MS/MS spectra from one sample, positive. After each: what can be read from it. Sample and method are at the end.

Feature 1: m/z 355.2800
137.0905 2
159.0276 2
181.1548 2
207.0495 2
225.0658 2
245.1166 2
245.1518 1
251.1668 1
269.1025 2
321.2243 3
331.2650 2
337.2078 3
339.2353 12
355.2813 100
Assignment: Tentative composition C19H40NaO4+. This ion alone may not settle the call. tR 462 s.

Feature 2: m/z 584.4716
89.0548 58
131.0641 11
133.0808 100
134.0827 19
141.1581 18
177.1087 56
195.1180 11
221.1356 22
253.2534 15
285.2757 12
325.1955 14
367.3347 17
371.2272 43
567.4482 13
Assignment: Tentative composition C30H66NO9+. Some main peaks are unassigned, so the spectrum may be mixed. tR 472 s.

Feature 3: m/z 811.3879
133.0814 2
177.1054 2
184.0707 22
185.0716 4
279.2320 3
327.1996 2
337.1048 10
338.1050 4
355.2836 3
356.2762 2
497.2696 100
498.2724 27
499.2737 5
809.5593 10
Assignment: Ion C42H60NaO14+, likely [M+Na]+ of C42H60O14; structure open. tR 479 s.
Peak assignments: 497.2696 = C24H42NaO9+

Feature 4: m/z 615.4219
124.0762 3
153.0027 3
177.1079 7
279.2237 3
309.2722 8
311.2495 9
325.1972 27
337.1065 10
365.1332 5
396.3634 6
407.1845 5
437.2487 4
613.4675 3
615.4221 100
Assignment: Tentative composition C35H60NaO7+. A better scan would help confirm this. tR 482 s.

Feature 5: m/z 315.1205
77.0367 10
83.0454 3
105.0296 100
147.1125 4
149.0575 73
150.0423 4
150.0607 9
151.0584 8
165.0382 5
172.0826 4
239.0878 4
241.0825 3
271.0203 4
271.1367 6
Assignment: Tentative composition C18H19O5+. A better scan would help confirm this. Some main peaks are unassigned, so the spectrum may be mixed. tR 489 s.

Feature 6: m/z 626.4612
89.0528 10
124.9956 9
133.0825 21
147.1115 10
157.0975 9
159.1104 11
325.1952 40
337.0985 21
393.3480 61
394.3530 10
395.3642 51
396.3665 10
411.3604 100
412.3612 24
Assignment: Tentative composition C35H64NO8+. A better scan would help confirm this. tR 492 s.

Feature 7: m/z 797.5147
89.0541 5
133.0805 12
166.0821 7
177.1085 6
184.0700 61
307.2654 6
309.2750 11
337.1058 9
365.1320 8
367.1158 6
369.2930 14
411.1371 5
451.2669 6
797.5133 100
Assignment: Formula: undetermined. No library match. tR 493 s.

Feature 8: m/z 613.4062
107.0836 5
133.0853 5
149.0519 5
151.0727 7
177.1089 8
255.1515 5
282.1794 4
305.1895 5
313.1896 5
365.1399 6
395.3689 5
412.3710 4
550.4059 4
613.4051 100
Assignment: Tentative composition C35H58NaO7+. A better scan would help confirm this. tR 495 s.

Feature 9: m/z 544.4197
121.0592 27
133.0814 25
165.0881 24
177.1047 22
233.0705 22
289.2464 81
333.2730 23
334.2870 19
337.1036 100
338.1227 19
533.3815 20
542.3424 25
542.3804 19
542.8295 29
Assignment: Tentative composition C30H58NO7+. A better scan would help confirm this. Some main peaks are unassigned, so the spectrum may be mixed. tR 496 s.

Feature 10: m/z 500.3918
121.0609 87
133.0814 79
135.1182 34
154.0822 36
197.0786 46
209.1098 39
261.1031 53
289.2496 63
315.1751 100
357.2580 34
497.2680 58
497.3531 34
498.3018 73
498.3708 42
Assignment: Tentative composition C28H54NO6+. A better scan would help confirm this. Some main peaks are unassigned, so the spectrum may be mixed. tR 499 s.

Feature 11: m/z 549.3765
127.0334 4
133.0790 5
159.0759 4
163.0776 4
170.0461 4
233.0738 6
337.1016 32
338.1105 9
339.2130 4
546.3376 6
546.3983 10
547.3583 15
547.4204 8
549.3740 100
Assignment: Tentative composition C32H53O7+. tR 501 s.

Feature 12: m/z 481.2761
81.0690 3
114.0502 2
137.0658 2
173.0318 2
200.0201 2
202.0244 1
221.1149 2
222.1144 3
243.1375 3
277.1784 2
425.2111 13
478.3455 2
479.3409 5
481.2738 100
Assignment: Ion formula C24H42NaO8+; adduct and structure open. This ion alone may not settle the call. tR 511 s.

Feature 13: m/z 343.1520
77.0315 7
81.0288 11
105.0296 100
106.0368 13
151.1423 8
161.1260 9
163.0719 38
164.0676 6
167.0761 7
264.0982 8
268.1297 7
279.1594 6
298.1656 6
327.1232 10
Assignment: Tentative composition C20H23O5+. Some main peaks are unassigned, so the spectrum may be mixed. tR 511 s.

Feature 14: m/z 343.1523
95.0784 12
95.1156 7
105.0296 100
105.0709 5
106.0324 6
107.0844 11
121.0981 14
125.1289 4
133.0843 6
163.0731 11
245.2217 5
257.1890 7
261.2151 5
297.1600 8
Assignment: Ion formula C20H23O5+; adduct and structure open. A better scan would help confirm this. Some main peaks are unassigned, so the spectrum may be mixed. tR 515 s.

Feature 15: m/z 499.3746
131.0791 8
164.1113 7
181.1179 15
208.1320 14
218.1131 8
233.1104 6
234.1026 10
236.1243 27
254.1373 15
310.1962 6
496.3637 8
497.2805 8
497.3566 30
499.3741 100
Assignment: Tentative composition C30H52NaO4+. A better scan would help confirm this. tR 515 s.

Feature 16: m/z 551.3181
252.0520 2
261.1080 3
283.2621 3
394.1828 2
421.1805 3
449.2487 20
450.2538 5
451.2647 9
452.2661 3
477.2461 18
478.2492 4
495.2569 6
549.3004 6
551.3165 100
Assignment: Ion C28H48NaO9+, likely [M+Na]+ of C28H48O9; structure open. This ion alone may not settle the call. tR 521 s.
Peak assignments: 261.1080 = C13H18NaO4+; 283.2621 = C18H35O2+; 421.1805 = C20H30NaO8+; 449.2487 = C23H38NaO7+; 451.2647 = C23H40NaO7+; 477.2461 = C24H38NaO8+ (loss of C4H10O); 495.2569 = C24H40NaO9+ (loss of C4H8); 551.3165 = precursor

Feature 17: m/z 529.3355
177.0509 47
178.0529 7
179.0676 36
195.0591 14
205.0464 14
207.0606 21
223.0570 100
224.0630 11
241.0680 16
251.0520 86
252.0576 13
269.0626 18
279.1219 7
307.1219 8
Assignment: Tentative composition C28H49O9+. This ion alone may not settle the call. Some main peaks are unassigned, so the spectrum may be mixed. tR 523 s.

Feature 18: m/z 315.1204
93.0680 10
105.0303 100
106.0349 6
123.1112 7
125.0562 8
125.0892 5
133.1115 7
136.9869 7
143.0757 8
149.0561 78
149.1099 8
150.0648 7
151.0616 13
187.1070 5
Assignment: Ion formula C18H19O5+; adduct and structure open. A better scan would help confirm this. Some main peaks are unassigned, so the spectrum may be mixed. tR 523 s.

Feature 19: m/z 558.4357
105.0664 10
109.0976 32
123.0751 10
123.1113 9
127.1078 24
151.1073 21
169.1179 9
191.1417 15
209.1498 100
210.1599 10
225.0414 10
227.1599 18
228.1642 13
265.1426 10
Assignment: Tentative composition C31H60NO7+. A better scan would help confirm this. Some main peaks are unassigned, so the spectrum may be mixed. tR 526 s.

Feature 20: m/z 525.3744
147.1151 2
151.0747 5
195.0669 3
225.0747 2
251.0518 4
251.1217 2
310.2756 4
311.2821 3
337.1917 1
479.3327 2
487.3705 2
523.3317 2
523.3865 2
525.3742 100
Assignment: Tentative composition C28H54NaO7+. This ion alone may not settle the call. tR 535 s.

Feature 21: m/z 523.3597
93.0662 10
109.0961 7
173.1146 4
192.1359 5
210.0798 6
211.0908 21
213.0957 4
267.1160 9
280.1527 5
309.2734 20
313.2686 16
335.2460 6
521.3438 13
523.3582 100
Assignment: Tentative composition C28H52NaO7+. A better scan would help confirm this. tR 541 s.

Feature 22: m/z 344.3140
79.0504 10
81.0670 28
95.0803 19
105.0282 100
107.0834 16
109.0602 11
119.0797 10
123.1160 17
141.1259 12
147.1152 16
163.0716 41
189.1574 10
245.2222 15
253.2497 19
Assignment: Tentative composition C20H42NO3+. Some main peaks are unassigned, so the spectrum may be mixed. tR 541 s.

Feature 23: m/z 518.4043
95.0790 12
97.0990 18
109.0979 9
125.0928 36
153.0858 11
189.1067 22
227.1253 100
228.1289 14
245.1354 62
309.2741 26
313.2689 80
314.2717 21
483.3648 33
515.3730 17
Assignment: Tentative composition C28H56NO7+. A better scan would help confirm this. Some main peaks are unassigned, so the spectrum may be mixed. tR 543 s.

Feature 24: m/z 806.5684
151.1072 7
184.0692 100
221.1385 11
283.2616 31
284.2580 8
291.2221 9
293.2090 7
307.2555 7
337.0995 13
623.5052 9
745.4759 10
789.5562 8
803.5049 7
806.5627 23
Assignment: Ion formula C46H81NO8P+; adduct and structure open. tR 554 s.

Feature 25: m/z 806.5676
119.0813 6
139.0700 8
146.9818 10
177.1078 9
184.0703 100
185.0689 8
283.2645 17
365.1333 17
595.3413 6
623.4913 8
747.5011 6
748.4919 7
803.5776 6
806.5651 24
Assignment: Ion formula C46H81NO8P+; adduct and structure open. tR 556 s.

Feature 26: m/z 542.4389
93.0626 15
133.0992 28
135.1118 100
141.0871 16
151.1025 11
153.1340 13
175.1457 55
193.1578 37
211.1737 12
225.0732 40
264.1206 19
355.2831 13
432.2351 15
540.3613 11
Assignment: Tentative composition C31H60NO6+. Some main peaks are unassigned, so the spectrum may be mixed. tR 561 s.

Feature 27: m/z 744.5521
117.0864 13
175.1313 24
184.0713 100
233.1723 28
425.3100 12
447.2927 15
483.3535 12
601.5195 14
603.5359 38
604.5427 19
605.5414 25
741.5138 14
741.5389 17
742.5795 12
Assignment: Tentative composition C41H79NO8P+. tR 562 s.

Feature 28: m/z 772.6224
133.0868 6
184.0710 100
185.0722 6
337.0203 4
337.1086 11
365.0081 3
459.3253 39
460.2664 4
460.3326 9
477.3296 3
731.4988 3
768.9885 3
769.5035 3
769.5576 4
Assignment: Tentative composition C44H87NO7P+. tR 562 s.

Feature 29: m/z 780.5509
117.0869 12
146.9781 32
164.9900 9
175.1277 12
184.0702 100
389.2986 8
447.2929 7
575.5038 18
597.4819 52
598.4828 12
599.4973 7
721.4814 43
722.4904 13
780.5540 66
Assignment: Ion formula C44H79NO8P+; adduct and structure open. A better scan would help confirm this. tR 572 s.

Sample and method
Organism: Homo sapiens
MS platform: maXis
Study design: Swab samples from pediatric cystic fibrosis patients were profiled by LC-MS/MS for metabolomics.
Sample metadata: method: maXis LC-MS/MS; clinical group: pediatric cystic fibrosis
Title: Pediatric CF samples
Accession: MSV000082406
